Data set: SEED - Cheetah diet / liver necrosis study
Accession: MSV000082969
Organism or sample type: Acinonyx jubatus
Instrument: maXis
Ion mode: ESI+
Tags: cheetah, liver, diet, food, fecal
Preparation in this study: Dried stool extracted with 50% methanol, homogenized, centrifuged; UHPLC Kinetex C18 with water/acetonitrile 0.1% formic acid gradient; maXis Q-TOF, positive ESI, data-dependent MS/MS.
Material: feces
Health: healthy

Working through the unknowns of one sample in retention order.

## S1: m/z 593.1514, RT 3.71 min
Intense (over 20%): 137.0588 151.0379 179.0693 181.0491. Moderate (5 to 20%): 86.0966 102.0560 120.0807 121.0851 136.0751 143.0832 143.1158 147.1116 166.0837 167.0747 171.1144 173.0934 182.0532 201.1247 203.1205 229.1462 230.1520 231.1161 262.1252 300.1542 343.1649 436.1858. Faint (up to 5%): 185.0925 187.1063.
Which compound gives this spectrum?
By mass alone: 147.1116 C6H15N2O2+, 121.0851 C5H13O3+, 120.0807 C8H10N+, 86.0966 C5H12N+.

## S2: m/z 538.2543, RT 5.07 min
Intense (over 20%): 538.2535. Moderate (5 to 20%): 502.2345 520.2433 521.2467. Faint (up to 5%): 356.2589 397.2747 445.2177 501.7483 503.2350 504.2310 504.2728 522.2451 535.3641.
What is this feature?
Neutral losses: H2O to 520.2433, 2 H2O to 502.2345.

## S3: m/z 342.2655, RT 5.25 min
Intense (over 20%): 240.2323 [C15H30NO+ (C4H6O3 lost)]. Moderate (5 to 20%): 85.0306 183.1770 241.2359 342.2675. Faint (up to 5%): 105.0707 109.0971 157.0489 283.1930.
Which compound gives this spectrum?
Tentative composition C19H36NO4+. A better scan would help confirm this. Estimated probability 0.90.

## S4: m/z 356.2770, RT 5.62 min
Intense (over 20%): 93.0696 [C7H9+] 95.0853 [C7H11+] 105.0692 [C8H9+] 107.0852 [C8H11+] 109.1011 [C8H13+] 119.0852 [C9H11+] 121.1010 [C9H13+] 131.0854 [C10H11+] 133.1011 [C10H13+] 135.1163 [C10H15+] 145.1000 [C11H13+] 147.1163 [C11H15+] 149.1316 [C11H17+] 159.1160 [C12H15+ (C8H23NO4 lost)] 161.1327 [C12H17+ (C8H21NO4 lost)] 163.1474 [C12H19+ (C8H19NO4 lost)] 173.1322 [C13H17+ (C7H21NO4 lost)] 175.1477 [C13H19+ (C7H19NO4 lost)] 181.1217 [C11H17O2+ (C9H21NO2 lost)] 187.1466 [C14H19+ (C6H19NO4 lost)] 189.1631 [C14H21+ (C6H17NO4 lost)] 195.1384 [C12H19O2+ (C8H19NO2 lost)] 201.1631 215.1791 229.1942 [C17H25+ (C3H13NO4 lost)] 243.2114 [C18H27+ (C2H11NO4 lost)] 247.1687 261.1839 [C17H25O2+ (C3H13NO2 lost)].
Identity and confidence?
A weak lead: CAR 13:1, C20H38NO4, [M]+. A better scan would help confirm this. Estimated probability 0.54.

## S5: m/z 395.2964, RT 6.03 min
Intense (over 20%): 135.1180 161.1322 [C12H17+] 357.2786 [C24H37O2+ (C3H2 lost)]. Moderate (5 to 20%): 85.0279 [C4H5O2+] 93.0703 [C7H9+] 95.0876 105.0719 107.0853 [C8H11+] 121.1022 133.1001 [C10H13+] 147.1169 [C11H15+] 149.1319 [C11H17+] 159.1155 [C12H15+] 163.1471 [C12H19+] 175.1470 [C13H19+] 189.1634 [C14H21+] 195.1370 [C12H19O2+] 203.1772 215.1777 [C16H23+ (C11H16O2 lost)] 221.1552 229.1928 235.1682 [C15H23O2+ (C12H16 lost)] 243.2115 [C18H27+ (C9H12O2 lost)] 263.2017 275.1996 [C18H27O2+ (C9H12 lost)] 321.2596 339.2654 [C24H35O+ (C3H4O lost)] 358.2794.
Which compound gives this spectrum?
Tentative composition C27H39O2+. This ion alone may not settle the call. Estimated probability 0.68.
